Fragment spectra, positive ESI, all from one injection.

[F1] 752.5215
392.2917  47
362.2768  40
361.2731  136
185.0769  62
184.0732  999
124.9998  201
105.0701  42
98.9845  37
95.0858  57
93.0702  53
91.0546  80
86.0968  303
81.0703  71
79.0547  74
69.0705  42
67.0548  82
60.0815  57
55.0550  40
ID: Tentative composition C42H75NO8P+. Estimated probability 0.70. Elutes at 3.6 min.
Annotated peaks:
- 392.2917 C20H43NO4P+
- 361.2731 C23H37O3+
- 184.0732 C5H15NO4P+
- 124.9998 C2H6O4P+
- 105.0701 C8H9+
- 95.0858 C7H11+
- 93.0702 C7H9+
- 91.0546 C7H7+
- 86.0968 C5H12N+
- 81.0703 C6H9+
- 79.0547 C6H7+
- 69.0705 C5H9+
- 67.0548 C5H7+
- 60.0815 C3H10N+

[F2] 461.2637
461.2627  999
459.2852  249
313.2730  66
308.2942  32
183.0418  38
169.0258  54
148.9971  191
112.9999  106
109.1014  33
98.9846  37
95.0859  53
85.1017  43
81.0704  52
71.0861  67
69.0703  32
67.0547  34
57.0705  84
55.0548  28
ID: C21H43NaO7P+; most likely C21H43O7P as [M+Na]+. No structure assigned. Estimated probability 0.92. Elutes at 3.8 min.
Annotated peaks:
- 461.2627 C21H43NaO7P+ (precursor)
- 313.2730 C19H37O3+
- 148.9971 C2H7NaO4P+
- 109.1014 C8H13+
- 95.0859 C7H11+
- 85.1017 C6H13+
- 81.0704 C6H9+
- 71.0861 C5H11+
- 69.0703 C5H9+
- 67.0547 C5H7+
- 57.0705 C4H9+
- 55.0548 C4H7+
Chance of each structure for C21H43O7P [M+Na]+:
- CCCCCCCCCCCCCCCC(=O)OCC(O)COP(=O)(O)OCC (0.47)
- CCCCCCCCCCCCCCCC(=O)OCC(O)COP(=O)(OC)OC (0.22)
- not listed (0.31)

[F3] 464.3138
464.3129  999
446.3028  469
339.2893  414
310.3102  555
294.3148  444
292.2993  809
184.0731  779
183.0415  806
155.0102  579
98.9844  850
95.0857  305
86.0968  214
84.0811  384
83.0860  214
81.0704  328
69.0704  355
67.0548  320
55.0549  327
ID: A weak lead: LPE O-18:2, C23H46NO6P, [M+H]+. Estimated probability 0.55. Elutes at 3.8 min.
Annotated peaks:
- 464.3129 C23H47NO6P+ (precursor)
- 446.3028 C23H45NO5P+
- 339.2893 C21H39O3+
- 310.3102 C20H40NO+
- 292.2993 C20H38N+
- 184.0731 C5H15NO4P+
- 183.0415 C5H12O5P+
- 155.0102 C3H8O5P+
- 98.9844 H4O4P+
- 95.0857 C7H11+
- 86.0968 C5H12N+
- 84.0811 C5H10N+
- 83.0860 C6H11+
- 81.0704 C6H9+
- 69.0704 C5H9+
- 67.0548 C5H7+
- 55.0549 C4H7+

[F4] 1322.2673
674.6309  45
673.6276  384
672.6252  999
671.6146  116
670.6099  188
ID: Tentative composition C84H166N2NaO6+. Much of the strong signal is not assigned to this ion. Elutes at 5.5 min.

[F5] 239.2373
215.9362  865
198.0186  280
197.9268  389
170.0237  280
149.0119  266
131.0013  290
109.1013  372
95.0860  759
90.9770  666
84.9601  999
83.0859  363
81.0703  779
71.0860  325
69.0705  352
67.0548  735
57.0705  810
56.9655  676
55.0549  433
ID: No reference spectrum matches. No formula scored well. By mass alone: 109.1013 C8H13+, 95.0860 C7H11+, 83.0859 C6H11+, 81.0703 C6H9+, 71.0860 C5H11+, 69.0705 C5H9+, 67.0548 C5H7+, 57.0705 C4H9+, 55.0549 C4H7+. Elutes at 5.9 min.

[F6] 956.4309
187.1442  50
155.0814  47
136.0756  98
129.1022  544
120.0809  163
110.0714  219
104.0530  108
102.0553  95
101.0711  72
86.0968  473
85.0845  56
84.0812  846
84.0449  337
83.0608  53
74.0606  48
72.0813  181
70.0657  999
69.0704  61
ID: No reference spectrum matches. No formula scored well. By mass alone: 120.0809 C8H10N+, 110.0714 C5H8N3+, 102.0553 C4H8NO2+, 101.0711 C4H9N2O+, 86.0968 C5H12N+, 84.0812 C5H10N+, 84.0449 C4H6NO+, 83.0608 C4H7N2+, 72.0813 C4H10N+, 70.0657 C4H8N+, 69.0704 C5H9+. Commonly read as 120.0809 (phenylalanine immonium), 110.0714 (histidine immonium), 86.0968 (leucine or isoleucine immonium), though other structures fit. Elutes at 6.1 min.

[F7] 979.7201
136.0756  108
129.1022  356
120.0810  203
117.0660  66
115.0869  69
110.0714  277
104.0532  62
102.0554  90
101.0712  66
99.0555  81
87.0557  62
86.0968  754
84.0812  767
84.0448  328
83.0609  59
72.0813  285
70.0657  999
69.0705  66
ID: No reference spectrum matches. No formula scored well. By mass alone: 120.0810 C8H10N+, 117.0660 C4H9N2O2+, 115.0869 C5H11N2O+, 110.0714 C5H8N3+, 102.0554 C4H8NO2+, 101.0712 C4H9N2O+, 99.0555 C4H7N2O+, 87.0557 C3H7N2O+, 86.0968 C5H12N+, 84.0812 C5H10N+, 84.0448 C4H6NO+, 83.0609 C4H7N2+, 72.0813 C4H10N+, 70.0657 C4H8N+, 69.0705 C5H9+. Commonly read as 120.0810 (phenylalanine immonium), 110.0714 (histidine immonium), 86.0968 (leucine or isoleucine immonium), though other structures fit. Elutes at 6.2 min.

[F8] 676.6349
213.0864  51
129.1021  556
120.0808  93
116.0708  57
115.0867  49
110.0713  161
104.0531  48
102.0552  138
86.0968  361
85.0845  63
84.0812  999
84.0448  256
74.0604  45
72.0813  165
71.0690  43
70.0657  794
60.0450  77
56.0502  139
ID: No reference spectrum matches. Candidate ion formulas, none certain: C42H82N3O3+ (score 0.10, explains 88%). By mass alone: 120.0808 C8H10N+, 116.0708 C5H10NO2+, 110.0713 C5H8N3+, 102.0552 C4H8NO2+, 86.0968 C5H12N+, 84.0812 C5H10N+, 84.0448 C4H6NO+, 72.0813 C4H10N+, 70.0657 C4H8N+, 60.0450 C2H6NO+, 56.0502 C3H6N+. Commonly read as 110.0713 (histidine immonium), 86.0968 (leucine or isoleucine immonium), 84.0812 (lysine or pipecolate immonium), though other structures fit. Elutes at 6.2 min.

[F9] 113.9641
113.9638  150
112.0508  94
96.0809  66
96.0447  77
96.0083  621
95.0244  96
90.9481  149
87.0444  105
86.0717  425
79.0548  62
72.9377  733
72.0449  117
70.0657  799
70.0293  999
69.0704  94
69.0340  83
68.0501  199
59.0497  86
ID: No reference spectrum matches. No formula scored well. Elutes at 7.5 min.

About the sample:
Organism or sample type: Mus musculus
Acquired on: Q Exactive Plus
Preparation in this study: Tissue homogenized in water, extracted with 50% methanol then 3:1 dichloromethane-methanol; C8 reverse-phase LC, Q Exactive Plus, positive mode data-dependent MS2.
Run details: health: acute Chagas disease (T. cruzi infected); intestine segment position: C; treatment: benznidazole; time: 10 days of treatment; material: large intestine tissue
Dataset: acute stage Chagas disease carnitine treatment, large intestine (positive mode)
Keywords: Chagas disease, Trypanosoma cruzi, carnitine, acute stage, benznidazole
